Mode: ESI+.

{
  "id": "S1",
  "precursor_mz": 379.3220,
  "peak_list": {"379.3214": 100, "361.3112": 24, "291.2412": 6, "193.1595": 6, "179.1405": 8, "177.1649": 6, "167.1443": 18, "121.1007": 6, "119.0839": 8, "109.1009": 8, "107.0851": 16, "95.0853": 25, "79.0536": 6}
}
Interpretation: Best ion formula, uncertain: C24H43O3+. It comes off at 556 s.

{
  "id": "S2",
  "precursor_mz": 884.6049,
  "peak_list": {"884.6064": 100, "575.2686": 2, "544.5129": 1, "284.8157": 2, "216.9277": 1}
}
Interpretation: Composition C46H87NNaO13+; not identified further. This ion alone may not settle the call. It comes off at 572 s.

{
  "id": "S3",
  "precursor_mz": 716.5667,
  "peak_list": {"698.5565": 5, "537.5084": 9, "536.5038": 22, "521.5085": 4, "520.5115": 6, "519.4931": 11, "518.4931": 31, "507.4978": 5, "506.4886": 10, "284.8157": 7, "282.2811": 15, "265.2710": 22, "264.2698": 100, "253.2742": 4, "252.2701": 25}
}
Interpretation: Composition C40H78NO9+; not identified further. A better scan would help confirm this. It comes off at 582 s.

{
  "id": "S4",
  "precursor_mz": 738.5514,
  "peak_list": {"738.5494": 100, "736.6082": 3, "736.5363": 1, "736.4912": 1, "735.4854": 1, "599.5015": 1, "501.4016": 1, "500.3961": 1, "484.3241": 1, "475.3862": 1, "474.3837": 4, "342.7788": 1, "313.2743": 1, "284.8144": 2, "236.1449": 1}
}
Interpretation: Best ion formula, uncertain: C40H77NNaO9+. A better scan would help confirm this. It comes off at 583 s.

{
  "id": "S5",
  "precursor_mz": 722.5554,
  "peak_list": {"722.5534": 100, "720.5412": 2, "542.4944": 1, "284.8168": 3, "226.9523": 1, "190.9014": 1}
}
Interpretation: Best ion formula, uncertain: C42H76NO8+. A better scan would help confirm this. It comes off at 596 s.

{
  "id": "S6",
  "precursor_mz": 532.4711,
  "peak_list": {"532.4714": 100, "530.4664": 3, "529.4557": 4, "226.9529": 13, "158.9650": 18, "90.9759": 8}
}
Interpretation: Best ion formula, uncertain: C32H63NNaO3+. A better scan would help confirm this. It comes off at 623 s.

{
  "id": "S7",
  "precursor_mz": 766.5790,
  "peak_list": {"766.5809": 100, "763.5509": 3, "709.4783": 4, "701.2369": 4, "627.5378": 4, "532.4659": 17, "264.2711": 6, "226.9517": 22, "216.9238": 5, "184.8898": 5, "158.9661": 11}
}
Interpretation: Composition C42H81NNaO9+; not identified further. This ion alone may not settle the call. It comes off at 623 s.

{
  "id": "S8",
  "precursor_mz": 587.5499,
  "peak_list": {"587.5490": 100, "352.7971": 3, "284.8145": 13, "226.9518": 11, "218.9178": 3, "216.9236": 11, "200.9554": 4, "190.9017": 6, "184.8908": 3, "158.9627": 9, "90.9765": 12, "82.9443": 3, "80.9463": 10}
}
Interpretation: Likely inorganic or metal-containing ion. Confidence 0.80. It comes off at 632 s.

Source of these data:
Organism or sample type: Kyphosus vaigiensis
MS platform: maXis
Preparation in this study: Gut section extracts analysed by untargeted LC-MS/MS on a maXis qTOF instrument; extraction blanks included.
This injection: setting: farmed; treatment: mixed Sargassum and Gracilaria diet; material: pyloric caeca
Title: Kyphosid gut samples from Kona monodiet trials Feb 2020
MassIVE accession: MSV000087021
